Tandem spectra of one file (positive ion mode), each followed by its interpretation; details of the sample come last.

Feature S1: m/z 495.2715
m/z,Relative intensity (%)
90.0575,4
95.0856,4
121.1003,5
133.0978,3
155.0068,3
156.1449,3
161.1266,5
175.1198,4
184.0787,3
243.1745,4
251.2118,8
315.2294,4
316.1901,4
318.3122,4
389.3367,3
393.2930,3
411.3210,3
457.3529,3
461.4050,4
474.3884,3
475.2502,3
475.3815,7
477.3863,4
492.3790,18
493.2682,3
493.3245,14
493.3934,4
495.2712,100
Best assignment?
Ion formula probably C28H40NaO6+. RT = 10.3 min

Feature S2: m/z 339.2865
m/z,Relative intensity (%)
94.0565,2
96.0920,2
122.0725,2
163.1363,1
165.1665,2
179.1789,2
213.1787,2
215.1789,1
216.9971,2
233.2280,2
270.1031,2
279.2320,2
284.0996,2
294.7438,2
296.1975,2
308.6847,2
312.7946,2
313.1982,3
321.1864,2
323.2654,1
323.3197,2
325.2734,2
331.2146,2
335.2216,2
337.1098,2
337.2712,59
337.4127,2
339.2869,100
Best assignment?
Ion formula probably C19H40NaO3+. Another ion of the same compound would help confirm this. RT = 10.3 min

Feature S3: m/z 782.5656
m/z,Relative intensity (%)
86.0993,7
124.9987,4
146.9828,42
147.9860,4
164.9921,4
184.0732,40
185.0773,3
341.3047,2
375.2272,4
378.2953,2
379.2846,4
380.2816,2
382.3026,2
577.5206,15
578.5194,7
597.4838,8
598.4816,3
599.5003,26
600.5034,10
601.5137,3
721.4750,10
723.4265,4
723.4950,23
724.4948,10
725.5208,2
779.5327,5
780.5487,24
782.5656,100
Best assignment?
Ion formula probably C42H82NNaO8P+. Class: Glycerophospholipids. RT = 10.3 min.
Annotated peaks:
- 782.5656 = precursor
- 724.4948 = C38H72NNaO8P+ loss of C4H10
- 723.4950 = C39H73NaO8P+ loss of C3H9N
- 380.2816 = C22H38NO4+
- 375.2272 = C17H37NaO5P+
- 341.3047 = C21H41O3+
- 164.9921 = C2H7NaO5P+
- 146.9828 = C2H5NaO4P+

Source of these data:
Species: Mus musculus
Instrument: maXis
Preparation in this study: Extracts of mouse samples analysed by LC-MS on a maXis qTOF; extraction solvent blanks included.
This injection: model: STAM; genotype: wild type
Dataset: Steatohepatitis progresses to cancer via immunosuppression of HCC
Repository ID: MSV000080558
